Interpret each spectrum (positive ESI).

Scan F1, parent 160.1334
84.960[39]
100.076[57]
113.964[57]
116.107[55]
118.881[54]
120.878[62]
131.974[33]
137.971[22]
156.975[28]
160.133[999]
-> Ion formula C8H18NO2+; adduct and structure open. RT = 0.3 min

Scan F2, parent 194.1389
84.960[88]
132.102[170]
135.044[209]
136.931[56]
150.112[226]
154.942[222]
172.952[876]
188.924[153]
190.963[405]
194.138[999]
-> C8H20NO4+; most likely C8H19NO4 as [M+H]+. No structure assigned. Some main peaks are unassigned, so the spectrum may be mixed. RT = 0.3 min

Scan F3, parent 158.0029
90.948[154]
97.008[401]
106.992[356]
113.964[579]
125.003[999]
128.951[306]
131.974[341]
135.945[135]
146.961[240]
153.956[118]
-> Likely inorganic or metal-containing ion. RT = 0.5 min

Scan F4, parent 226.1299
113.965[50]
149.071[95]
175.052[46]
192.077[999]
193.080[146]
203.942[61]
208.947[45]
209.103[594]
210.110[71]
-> Tentative composition C9H16N5O2+. Some main peaks are unassigned, so the spectrum may be mixed. RT = 0.5 min

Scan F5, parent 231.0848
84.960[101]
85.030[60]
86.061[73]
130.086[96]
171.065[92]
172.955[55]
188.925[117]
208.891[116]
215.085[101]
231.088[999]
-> Low-mass fragments fit 86.061 C4H8NO+. No confident formula. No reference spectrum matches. RT = 0.4 min

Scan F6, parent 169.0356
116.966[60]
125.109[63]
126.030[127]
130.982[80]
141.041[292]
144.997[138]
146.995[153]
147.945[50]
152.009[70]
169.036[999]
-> [M+H]+ of C5H4N4O3; a weak lead is Uric acid, O=c1[nH]c(=O)c2[nH]c(O)nc2[nH]1 or something close to it. RT = 0.4 min

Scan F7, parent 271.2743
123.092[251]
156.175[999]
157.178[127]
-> C16H35N2O+; most likely C16H34N2O as [M+H]+. No structure assigned. Class: Carboxylic acids and derivatives. RT = 0.5 min.
Peaks: m/z 156.175 C10H22N+

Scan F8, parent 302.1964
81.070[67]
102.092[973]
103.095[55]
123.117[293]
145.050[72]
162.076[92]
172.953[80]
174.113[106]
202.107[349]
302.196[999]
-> [M+H]+ of C15H27NO5; a weak lead is CC1(C)CC(OC(=O)CCC(=O)O)CC(C)(C)N1CCO or something close to it. RT = 0.3 min.
Candidates for C15H27NO5 [M+H]+, with the chance of each: 30% CC1(C)CC(O)CC(C)(C)N1CCOC(=O)CCC(=O)O | 30% CC1(C)CC(OC(=O)CCC(=O)O)CC(C)(C)N1CCO | 40% none of these
Peaks: m/z 302.196 C15H28NO5+ precursor | m/z 202.107 C9H16NO4+ | m/z 174.113 C8H16NO3+ | m/z 162.076 C6H12NO4+ | m/z 145.050 C6H9O4+ | m/z 123.117 C9H15+ | m/z 102.092 C5H12NO+ | m/z 81.070 C6H9+

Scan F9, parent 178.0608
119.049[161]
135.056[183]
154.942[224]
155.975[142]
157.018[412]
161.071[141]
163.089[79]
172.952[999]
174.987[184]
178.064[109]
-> C8H8N3O2+; most likely C8H7N3O2 as [M+H]+. No structure assigned. Some main peaks are unassigned, so the spectrum may be mixed. RT = 0.5 min

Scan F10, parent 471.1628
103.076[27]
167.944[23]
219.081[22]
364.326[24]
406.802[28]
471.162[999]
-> Tentative composition C20H32KO10+. This ion alone may not settle the call. RT = 0.4 min

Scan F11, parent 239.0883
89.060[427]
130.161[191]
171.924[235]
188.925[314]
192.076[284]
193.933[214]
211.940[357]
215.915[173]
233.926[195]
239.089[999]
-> Tentative composition C10H16NaO5+. This ion alone may not settle the call. Some main peaks are unassigned, so the spectrum may be mixed. RT = 0.4 min

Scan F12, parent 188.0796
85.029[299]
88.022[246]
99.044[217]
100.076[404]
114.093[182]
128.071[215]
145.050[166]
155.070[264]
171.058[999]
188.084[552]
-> Low-mass fragments fit 114.093 C6H12NO+. No confident formula. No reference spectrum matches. RT = 0.4 min

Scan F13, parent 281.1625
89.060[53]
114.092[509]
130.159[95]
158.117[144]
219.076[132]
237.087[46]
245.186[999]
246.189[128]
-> Neutral losses: HCl to 245.186. Low-mass fragments fit 130.159 C8H20N+, 89.060 C4H9O2+. No confident formula. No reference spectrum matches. RT = 0.4 min

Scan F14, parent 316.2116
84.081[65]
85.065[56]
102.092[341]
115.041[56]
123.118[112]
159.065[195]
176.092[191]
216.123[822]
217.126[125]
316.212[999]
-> Tentatively COC(=O)CCC(=O)OCCN1C(C)(C)CC(O)CC1(C)C (C16H29NO5, [M+H]+). RT = 0.4 min.
Candidates for C16H29NO5 [M+H]+, with the chance of each: 64% COC(=O)CCC(=O)OCCN1C(C)(C)CC(O)CC1(C)C | 6% C=C(CC(=O)OC)OOCCN1C(C)(C)CC(O)CC1(C)C | 3% COC(=O)CCC(=O)OCCN1C(C)(C)CCC(O)C1(C)C | 27% none of these
Peaks: m/z 316.212 C16H30NO5+ precursor | m/z 216.123 C10H18NO4+ | m/z 176.092 C7H14NO4+ | m/z 159.065 C7H11O4+ | m/z 123.118 C9H15+ | m/z 115.041 C5H7O3+ | m/z 102.092 C5H12NO+ | m/z 85.065 C5H9O+ | m/z 84.081 C5H10N+

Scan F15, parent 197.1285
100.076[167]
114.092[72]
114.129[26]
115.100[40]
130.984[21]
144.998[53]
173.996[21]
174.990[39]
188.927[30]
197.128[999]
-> Tentative composition C10H17N2O2+. RT = 0.4 min.
Peaks: m/z 197.128 C10H17N2O2+ precursor | m/z 114.129 C7H16N+ | m/z 114.092 C6H12NO+ | m/z 100.076 C5H10NO+

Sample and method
Species: Homo sapiens
MS platform: Q Exactive
Preparation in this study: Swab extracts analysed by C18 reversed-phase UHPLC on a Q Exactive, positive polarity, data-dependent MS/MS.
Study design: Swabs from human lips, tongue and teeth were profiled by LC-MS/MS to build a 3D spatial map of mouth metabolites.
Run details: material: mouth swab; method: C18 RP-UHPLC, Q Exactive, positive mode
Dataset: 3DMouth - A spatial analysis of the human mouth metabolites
